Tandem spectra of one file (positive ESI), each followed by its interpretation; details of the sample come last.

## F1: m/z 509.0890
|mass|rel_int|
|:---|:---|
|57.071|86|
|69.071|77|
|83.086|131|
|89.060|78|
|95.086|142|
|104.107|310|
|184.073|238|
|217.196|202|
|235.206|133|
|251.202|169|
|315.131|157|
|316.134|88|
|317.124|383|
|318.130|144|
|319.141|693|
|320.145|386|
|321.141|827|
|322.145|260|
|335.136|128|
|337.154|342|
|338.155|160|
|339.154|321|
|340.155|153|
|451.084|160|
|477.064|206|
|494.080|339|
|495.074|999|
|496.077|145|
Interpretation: Neutral losses: CH4O to 477.064. Low-mass fragments fit 104.107 C5H14NO+, 95.086 C7H11+, 89.060 C4H9O2+, 83.086 C6H11+, 69.071 C5H9+. Often a marker: 104.107 (choline); isomers are possible. Eluted at 27.3 min.

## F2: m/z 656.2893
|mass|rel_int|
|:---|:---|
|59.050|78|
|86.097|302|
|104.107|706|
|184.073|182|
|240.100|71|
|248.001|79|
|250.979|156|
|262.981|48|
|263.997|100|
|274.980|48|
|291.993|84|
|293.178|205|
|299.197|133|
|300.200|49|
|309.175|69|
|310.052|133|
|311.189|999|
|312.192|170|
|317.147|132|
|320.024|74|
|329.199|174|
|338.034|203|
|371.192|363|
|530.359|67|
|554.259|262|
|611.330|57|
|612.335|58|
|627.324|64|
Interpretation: Low-mass fragments fit 104.107 C5H14NO+, 86.097 C5H12N+. Often a marker: 104.107 (choline); isomers are possible. Eluted at 27.2 min.

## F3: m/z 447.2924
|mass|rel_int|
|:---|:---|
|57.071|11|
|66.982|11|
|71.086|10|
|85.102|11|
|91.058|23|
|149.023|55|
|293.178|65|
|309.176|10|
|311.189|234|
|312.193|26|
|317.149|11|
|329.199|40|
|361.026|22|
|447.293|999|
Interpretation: The ion is C21H44NaO8+. This ion alone may not settle the call. Eluted at 27.3 min.

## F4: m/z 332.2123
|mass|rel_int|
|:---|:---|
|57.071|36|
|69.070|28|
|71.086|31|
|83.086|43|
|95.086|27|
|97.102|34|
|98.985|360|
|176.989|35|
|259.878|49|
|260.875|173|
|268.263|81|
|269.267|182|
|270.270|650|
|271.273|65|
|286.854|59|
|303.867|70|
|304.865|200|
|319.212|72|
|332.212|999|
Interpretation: Low-mass fragments fit 97.102 C7H13+, 83.086 C6H11+. Eluted at 27.3 min.

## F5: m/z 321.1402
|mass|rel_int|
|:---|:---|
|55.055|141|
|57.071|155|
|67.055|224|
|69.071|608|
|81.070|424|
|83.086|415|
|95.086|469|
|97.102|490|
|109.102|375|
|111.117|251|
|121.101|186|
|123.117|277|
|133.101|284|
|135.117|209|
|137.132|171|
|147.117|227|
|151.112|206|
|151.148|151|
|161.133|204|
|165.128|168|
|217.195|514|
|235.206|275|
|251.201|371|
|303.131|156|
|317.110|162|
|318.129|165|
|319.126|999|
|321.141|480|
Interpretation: Neutral losses: H2O to 303.131. Low-mass fragments fit 137.132 C10H17+, 135.117 C10H15+, 133.101 C10H13+, 121.101 C9H13+, 111.117 C8H15+, 109.102 C8H13+, 97.102 C7H13+, 95.086 C7H11+, 83.086 C6H11+, 81.070 C6H9+, 69.071 C5H9+, 67.055 C5H7+, 55.055 C4H7+. Eluted at 26.9 min.

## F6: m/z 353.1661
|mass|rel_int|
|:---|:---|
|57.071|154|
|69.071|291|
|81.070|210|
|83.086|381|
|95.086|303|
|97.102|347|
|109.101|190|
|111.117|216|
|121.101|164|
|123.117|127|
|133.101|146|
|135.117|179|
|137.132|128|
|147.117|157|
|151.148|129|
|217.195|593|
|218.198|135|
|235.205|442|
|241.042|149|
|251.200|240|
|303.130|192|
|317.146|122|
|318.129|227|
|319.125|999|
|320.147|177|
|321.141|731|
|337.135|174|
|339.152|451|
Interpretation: Tentative formulas, best first: C23H26ClO+ (score 0.22, explains 78%). Neutral losses: CH4O to 321.141, 2 H2O to 317.146. Low-mass fragments fit 151.148 C11H19+, 147.117 C11H15+, 137.132 C10H17+, 135.117 C10H15+, 133.101 C10H13+, 123.117 C9H15+, 121.101 C9H13+, 111.117 C8H15+, 109.101 C8H13+, 97.102 C7H13+, 95.086 C7H11+, 83.086 C6H11+, 81.070 C6H9+, 69.071 C5H9+. Eluted at 27.3 min.

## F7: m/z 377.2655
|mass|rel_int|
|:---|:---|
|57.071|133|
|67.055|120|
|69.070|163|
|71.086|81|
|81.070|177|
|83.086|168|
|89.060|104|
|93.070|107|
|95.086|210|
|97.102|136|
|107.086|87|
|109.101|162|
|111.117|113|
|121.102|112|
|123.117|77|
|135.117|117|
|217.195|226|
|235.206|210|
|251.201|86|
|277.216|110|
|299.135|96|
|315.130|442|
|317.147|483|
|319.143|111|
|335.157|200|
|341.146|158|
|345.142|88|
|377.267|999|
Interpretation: Low-mass fragments fit 135.117 C10H15+, 123.117 C9H15+, 121.102 C9H13+, 111.117 C8H15+, 109.101 C8H13+, 107.086 C8H11+, 97.102 C7H13+, 95.086 C7H11+, 93.070 C7H9+, 89.060 C4H9O2+, 83.086 C6H11+, 81.070 C6H9+, 71.086 C5H11+, 69.070 C5H9+, 67.055 C5H7+, 57.071 C4H9+. Often a marker: 89.060 (polyethylene glycol unit); isomers are possible. Eluted at 27.3 min.

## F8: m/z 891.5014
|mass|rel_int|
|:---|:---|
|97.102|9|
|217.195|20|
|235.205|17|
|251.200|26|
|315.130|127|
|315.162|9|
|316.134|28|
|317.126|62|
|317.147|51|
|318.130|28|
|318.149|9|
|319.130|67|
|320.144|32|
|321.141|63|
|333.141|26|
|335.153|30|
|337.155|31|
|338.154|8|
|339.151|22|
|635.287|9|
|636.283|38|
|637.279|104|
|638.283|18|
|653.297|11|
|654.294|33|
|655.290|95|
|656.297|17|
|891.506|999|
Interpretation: Low-mass fragments fit 97.102 C7H13+. Eluted at 26.9 min.

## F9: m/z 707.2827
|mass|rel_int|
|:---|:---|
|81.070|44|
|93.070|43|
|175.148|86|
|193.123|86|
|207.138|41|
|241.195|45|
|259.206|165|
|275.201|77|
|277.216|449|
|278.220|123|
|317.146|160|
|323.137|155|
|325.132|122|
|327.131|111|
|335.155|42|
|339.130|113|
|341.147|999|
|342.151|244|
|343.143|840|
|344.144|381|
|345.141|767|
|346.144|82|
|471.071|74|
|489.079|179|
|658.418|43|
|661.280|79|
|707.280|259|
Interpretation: Tentative formulas, best first: C25H47N4O19+ (score 0.11, explains 96%). Eluted at 26.9 min.

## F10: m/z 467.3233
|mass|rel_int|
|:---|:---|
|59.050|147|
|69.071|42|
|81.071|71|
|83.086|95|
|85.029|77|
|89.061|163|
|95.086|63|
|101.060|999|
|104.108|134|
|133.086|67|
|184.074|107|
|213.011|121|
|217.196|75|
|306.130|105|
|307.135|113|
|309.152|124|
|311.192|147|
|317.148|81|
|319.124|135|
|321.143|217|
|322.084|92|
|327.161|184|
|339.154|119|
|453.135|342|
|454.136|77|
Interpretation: Tentative composition C23H47O9+. This scan alone may not settle the call. Eluted at 27.0 min.

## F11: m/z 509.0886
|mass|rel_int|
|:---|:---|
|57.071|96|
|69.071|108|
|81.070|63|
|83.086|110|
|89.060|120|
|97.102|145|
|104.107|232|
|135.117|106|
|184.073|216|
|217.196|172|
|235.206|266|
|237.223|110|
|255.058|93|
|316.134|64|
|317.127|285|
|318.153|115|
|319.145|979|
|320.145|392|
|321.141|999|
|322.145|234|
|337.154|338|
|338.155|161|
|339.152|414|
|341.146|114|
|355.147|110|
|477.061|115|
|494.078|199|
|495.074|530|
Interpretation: Low-mass fragments fit 135.117 C10H15+, 104.107 C5H14NO+, 97.102 C7H13+, 89.060 C4H9O2+, 83.086 C6H11+, 81.070 C6H9+, 69.071 C5H9+, 57.071 C4H9+. Often a marker: 104.107 (choline); isomers are possible. Eluted at 26.9 min.

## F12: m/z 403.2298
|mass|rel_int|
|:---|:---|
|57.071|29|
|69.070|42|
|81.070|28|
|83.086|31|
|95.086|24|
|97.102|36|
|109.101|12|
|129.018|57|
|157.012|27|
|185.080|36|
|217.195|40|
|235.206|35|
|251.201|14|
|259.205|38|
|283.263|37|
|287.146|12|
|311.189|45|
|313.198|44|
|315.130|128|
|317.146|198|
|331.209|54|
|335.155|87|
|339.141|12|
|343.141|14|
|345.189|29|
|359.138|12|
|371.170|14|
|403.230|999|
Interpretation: Low-mass fragments fit 109.101 C8H13+, 97.102 C7H13+, 95.086 C7H11+, 83.086 C6H11+, 81.070 C6H9+, 69.070 C5H9+, 57.071 C4H9+. Eluted at 26.9 min.

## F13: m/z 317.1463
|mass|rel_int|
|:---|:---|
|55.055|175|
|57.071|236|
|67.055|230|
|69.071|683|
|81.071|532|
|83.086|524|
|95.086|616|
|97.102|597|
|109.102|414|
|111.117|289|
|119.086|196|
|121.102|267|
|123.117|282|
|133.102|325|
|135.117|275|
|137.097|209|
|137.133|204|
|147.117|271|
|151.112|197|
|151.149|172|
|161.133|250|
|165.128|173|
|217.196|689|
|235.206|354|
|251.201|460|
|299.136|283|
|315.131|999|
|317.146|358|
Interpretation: Tentative composition C22H22P+. Possibly formed in the source. Eluted at 27.2 min.

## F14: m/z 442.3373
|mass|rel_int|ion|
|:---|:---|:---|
|55.055|45|C4H7+|
|57.034|96|C3H5O+|
|59.050|999|C3H7O+|
|67.055|47|C5H7+|
|69.071|42|C5H9+|
|81.070|72|C6H9+|
|90.977|41||
|117.091|331|C6H13O2+|
|175.133|55|C9H19O3+|
|311.190|50||
|369.175|41||
Interpretation: [M+NH4]+ of C21H44O8; probably PPG (7), CC(O)COC(C)COC(C)COC(C)COC(C)COC(C)COC(C)CO or a near isomer. Likely class: Organooxygen compounds. (p = 0.90). Eluted at 27.3 min.
Possible structures for C21H44O8 [M+NH4]+ (probability): 33% PPG (7), CC(O)COC(C)COC(C)COC(C)COC(C)COC(C)COC(C)CO; 6% CC(O)COCC(C)OCC(C)OCC(C)OCC(C)OCC(C)OCC(C)O; 61% none of these

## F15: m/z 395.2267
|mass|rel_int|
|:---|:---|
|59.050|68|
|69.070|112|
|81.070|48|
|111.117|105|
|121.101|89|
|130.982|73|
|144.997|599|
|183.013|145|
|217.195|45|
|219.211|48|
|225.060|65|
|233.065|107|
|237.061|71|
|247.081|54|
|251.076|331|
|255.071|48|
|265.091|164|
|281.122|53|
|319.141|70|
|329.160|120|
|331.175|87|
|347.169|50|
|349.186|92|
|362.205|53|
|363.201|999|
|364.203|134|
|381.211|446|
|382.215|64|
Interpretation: Neutral losses: CH4O to 363.201. Low-mass fragments fit 121.101 C9H13+, 111.117 C8H15+, 69.070 C5H9+. Eluted at 27.3 min.

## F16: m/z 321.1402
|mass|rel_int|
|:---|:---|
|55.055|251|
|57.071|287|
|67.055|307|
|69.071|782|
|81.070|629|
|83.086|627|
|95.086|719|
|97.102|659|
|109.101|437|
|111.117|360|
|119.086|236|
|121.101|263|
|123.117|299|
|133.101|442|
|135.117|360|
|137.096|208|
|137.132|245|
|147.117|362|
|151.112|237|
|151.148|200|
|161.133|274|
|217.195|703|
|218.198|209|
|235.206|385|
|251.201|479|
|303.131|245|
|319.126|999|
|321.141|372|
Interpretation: Tentative composition C21H22OP+. Possibly formed in the source. Eluted at 27.3 min.

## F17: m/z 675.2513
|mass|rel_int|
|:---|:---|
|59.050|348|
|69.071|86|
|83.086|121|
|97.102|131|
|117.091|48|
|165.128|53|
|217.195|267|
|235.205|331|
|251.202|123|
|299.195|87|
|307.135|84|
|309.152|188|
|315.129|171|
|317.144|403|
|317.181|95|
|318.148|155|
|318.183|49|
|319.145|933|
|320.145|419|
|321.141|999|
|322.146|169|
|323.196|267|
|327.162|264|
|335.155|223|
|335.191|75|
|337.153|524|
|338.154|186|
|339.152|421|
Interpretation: Low-mass fragments fit 165.128 C11H17O+, 97.102 C7H13+, 83.086 C6H11+, 69.071 C5H9+. Eluted at 26.9 min.

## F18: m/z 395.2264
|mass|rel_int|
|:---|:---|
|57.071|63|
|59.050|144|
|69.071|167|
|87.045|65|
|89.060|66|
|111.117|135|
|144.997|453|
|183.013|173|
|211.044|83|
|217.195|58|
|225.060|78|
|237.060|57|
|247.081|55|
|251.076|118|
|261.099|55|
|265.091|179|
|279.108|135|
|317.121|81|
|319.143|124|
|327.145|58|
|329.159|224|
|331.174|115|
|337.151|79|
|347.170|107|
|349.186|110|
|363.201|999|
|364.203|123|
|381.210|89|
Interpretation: Neutral losses: CH4O to 363.201, C2H6O to 349.186. Low-mass fragments fit 111.117 C8H15+, 89.060 C4H9O2+, 87.045 C4H7O2+, 69.071 C5H9+. Eluted at 26.9 min.

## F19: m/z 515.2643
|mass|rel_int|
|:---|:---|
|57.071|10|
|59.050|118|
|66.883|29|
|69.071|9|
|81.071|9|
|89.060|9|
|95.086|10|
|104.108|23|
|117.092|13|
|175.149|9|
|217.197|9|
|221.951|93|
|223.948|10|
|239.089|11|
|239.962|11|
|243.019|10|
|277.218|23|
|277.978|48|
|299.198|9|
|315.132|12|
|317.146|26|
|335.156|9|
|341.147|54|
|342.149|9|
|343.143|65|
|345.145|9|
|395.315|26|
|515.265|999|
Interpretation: Low-mass fragments fit 117.092 C6H13O2+, 89.060 C4H9O2+. Eluted at 27.0 min.

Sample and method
Organism or sample type: Bathymodiolus puteoserpentis
Mass spectrometer: Q Exactive
Preparation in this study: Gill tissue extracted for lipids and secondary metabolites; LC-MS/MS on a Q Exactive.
Material: gill tissue
Study: Bathymodiolus comp
Accession: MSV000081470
